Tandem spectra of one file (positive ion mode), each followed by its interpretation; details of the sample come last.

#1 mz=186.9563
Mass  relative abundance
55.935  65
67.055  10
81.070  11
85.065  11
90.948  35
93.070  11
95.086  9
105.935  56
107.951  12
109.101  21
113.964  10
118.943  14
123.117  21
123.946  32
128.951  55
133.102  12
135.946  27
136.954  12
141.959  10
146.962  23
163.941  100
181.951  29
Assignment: Reads as inorganic or metal-containing ion. (p = 0.80). Observed at 393 s.

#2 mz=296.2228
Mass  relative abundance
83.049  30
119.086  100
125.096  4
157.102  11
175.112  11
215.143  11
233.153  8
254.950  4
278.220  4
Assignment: C17H30NO3+; most likely C17H26O3 as [M+NH4]+. No structure assigned. (p = 0.71). Observed at 398 s.
Annotated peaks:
- 233.153 = C15H21O2+ (loss of C2H9NO)
- 215.143 = C15H19O+ (loss of C2H11NO2)
- 157.102 = C12H13+
- 125.096 = C8H13O+
- 119.086 = C9H11+
- 83.049 = C5H7O+

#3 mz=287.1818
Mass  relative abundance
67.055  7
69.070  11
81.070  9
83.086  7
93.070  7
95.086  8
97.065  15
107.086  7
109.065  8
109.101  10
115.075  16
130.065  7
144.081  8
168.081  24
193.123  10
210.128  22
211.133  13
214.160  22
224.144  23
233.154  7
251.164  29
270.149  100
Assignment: Low-mass fragments fit 109.101 C8H13+, 107.086 C8H11+, 95.086 C7H11+, 93.070 C7H9+, 83.086 C6H11+, 81.070 C6H9+, 69.070 C5H9+, 67.055 C5H7+. Observed at 400 s.

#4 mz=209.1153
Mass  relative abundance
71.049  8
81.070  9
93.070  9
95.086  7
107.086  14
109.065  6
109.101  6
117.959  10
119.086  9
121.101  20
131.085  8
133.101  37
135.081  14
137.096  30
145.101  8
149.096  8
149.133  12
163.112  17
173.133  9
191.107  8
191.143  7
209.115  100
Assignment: C10H18NaO3+; most likely C10H18O3 as [M+Na]+. No structure assigned. Another ion of the same compound would help confirm this. (p = 0.86). Observed at 404 s.
Annotated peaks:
- 209.115 = C10H18NaO3+ (precursor)
- 149.096 = C10H13O+ (loss of H5NaO2)
- 137.096 = C9H13O+ (loss of CH5NaO2)
- 135.081 = C9H11O+ (loss of CH7NaO2)
- 131.085 = C10H11+ (loss of H7NaO3)
- 119.086 = C9H11+ (loss of CH7NaO3)
- 109.101 = C8H13+
- 109.065 = C7H9O+
- 107.086 = C8H11+
- 95.086 = C7H11+
- 93.070 = C7H9+
- 81.070 = C6H9+
- 71.049 = C4H7O+

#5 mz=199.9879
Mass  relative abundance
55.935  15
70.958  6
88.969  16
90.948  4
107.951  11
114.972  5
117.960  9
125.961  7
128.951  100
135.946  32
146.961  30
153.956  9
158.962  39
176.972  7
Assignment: Reads as inorganic or metal-containing ion. (p = 0.80). Observed at 404 s.

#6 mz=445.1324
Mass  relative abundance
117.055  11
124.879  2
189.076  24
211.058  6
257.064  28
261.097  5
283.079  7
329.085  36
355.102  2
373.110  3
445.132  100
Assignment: C17H26NaO12+; most likely C17H26O12 as [M+Na]+. No structure assigned. Class: Carboxylic acids and derivatives. (p = 0.89). Observed at 404 s.
Annotated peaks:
- 445.132 = C17H26NaO12+ (precursor)
- 373.110 = C14H22NaO10+ (loss of C3H4O2)
- 355.102 = C16H19O9+ (loss of CH7NaO3)
- 329.085 = C12H18NaO9+
- 283.079 = C11H16NaO7+
- 261.097 = C11H17O7+
- 257.064 = C9H14NaO7+
- 211.058 = C8H12NaO5+
- 189.076 = C8H13O5+
- 117.055 = C5H9O3+
Candidates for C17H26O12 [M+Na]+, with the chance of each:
- CC(O)C(=O)OC(C)C(=O)OC(C)C(=O)OC(C)C(=O)OC(C)C(=O)OCCO (in silico) (14%)
- not listed (86%)

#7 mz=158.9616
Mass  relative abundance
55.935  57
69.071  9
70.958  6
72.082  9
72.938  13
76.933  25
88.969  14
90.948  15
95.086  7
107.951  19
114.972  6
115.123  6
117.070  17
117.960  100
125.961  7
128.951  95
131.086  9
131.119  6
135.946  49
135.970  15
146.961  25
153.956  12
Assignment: Reads as inorganic or metal-containing ion. (p = 0.80). Observed at 405 s.

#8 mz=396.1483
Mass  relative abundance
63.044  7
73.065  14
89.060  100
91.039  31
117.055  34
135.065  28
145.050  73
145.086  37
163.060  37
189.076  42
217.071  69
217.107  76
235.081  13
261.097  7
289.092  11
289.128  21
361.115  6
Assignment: Tentatively CC(O)C(=O)OC(C)C(=O)OC(C)C(=O)OC(C)C(=O)OC(C)C(=O)O (C15H22O11, [M+NH4]+). (p = 0.64). Observed at 406 s.
Annotated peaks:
- 289.128 = C13H21O7+
- 289.092 = C12H17O8+
- 261.097 = C11H17O7+
- 235.081 = C9H15O7+
- 217.107 = C10H17O5+
- 217.071 = C9H13O6+
- 189.076 = C8H13O5+
- 163.060 = C6H11O5+
- 145.086 = C7H13O3+
- 145.050 = C6H9O4+
- 135.065 = C5H11O4+
- 117.055 = C5H9O3+
- 91.039 = C3H7O3+
- 89.060 = C4H9O2+
- 73.065 = C4H9O+
- 63.044 = C2H7O2+
Candidates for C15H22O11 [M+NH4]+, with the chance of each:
- CC(O)C(=O)OC(C)C(=O)OC(C)C(=O)OC(C)C(=O)OC(C)C(=O)O (64%)
- not listed (36%)

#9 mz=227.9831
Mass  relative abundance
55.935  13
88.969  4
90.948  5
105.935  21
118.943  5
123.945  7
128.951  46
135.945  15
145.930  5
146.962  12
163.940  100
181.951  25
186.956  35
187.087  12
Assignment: Reads as inorganic or metal-containing ion. (p = 0.80). Observed at 406 s.

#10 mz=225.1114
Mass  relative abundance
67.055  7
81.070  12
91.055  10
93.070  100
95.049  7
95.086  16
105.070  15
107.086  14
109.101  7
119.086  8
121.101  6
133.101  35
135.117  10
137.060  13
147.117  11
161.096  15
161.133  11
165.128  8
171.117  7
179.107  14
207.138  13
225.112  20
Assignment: C12H17O4+; most likely C12H16O4 as [M+H]+. No structure assigned. (p = 0.89). Observed at 407 s.
Annotated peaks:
- 225.112 = C12H17O4+ (precursor)
- 179.107 = C11H15O2+ (loss of CH2O2)
- 161.096 = C11H13O+ (loss of CH2O2 + H2O)
- 147.117 = C11H15+ (loss of CH2O4)
- 137.060 = C8H9O2+ (loss of C4H8O2)
- 119.086 = C9H11+
- 109.101 = C8H13+
- 107.086 = C8H11+
- 105.070 = C8H9+
- 95.086 = C7H11+
- 95.049 = C6H7O+
- 93.070 = C7H9+
- 91.055 = C7H7+
- 81.070 = C6H9+
- 67.055 = C5H7+

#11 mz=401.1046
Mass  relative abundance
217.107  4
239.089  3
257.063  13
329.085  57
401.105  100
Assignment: Best ion formula, uncertain: C15H22NaO11+. This scan alone may not settle the call. (p = 0.68). Observed at 410 s.
Annotated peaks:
- 401.105 = C15H22NaO11+ (precursor)
- 329.085 = C12H18NaO9+ (loss of C3H4O2)
- 257.063 = C9H14NaO7+
- 239.089 = C10H16NaO5+
- 217.107 = C10H17O5+

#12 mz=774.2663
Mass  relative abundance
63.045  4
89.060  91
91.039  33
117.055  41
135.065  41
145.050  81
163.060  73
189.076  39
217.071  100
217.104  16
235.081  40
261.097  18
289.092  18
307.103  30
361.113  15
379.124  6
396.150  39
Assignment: Best ion formula, uncertain: C30H48NO22+. (p = 0.82). Observed at 411 s.
Annotated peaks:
- 396.150 = C15H26NO11+
- 379.124 = C15H23O11+
- 361.113 = C15H21O10+
- 307.103 = C12H19O9+
- 289.092 = C12H17O8+
- 261.097 = C11H17O7+
- 235.081 = C9H15O7+
- 217.071 = C9H13O6+
- 189.076 = C8H13O5+
- 163.060 = C6H11O5+
- 145.050 = C6H9O4+
- 135.065 = C5H11O4+
- 117.055 = C5H9O3+
- 91.039 = C3H7O3+
- 89.060 = C4H9O2+
- 63.045 = C2H7O2+

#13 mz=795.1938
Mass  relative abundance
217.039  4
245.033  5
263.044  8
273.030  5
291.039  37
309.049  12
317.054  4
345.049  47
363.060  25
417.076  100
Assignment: Best ion formula, uncertain: C30H44KO22+. Another ion of the same compound would help confirm this. Observed at 411 s.

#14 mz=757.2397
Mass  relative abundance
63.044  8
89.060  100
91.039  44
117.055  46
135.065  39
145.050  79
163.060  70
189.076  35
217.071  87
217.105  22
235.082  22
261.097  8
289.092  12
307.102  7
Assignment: Tentatively CC(O)C(=O)OC(C)C(=O)OC(C)C(=O)OC(C)C(=O)OC(C)C(=O)O (C15H22O11, [2M+H]+). Another ion of the same compound would help confirm this. (p = 0.52). Observed at 412 s.
Annotated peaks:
- 307.102 = C12H19O9+
- 289.092 = C12H17O8+
- 261.097 = C11H17O7+
- 235.082 = C9H15O7+
- 217.071 = C9H13O6+
- 189.076 = C8H13O5+
- 163.060 = C6H11O5+
- 145.050 = C6H9O4+
- 135.065 = C5H11O4+
- 117.055 = C5H9O3+
- 91.039 = C3H7O3+
- 89.060 = C4H9O2+
- 63.044 = C2H7O2+

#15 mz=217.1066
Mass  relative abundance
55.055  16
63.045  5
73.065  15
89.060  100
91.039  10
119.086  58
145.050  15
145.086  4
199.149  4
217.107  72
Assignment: Tentative formulas, best first: C10H17O5+ 0.43. Neutral losses: C6H10O5 to 55.055. Low-mass fragments fit 119.086 C9H11+, 91.039 C3H7O3+, 89.060 C4H9O2+, 73.065 C4H9O+, 63.045 C2H7O2+, 55.055 C4H7+. Often a marker: 89.060 (polyethylene glycol unit); isomers are possible. Observed at 412 s.

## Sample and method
Acquired on: Q Exactive
Study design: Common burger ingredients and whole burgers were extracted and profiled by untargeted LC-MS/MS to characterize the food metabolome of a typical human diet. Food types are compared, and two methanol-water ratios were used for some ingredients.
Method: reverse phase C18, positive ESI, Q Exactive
Material: Pickles
Extract: methanol-water 1:1
Dataset: Burger ingredients common human diet
Accession: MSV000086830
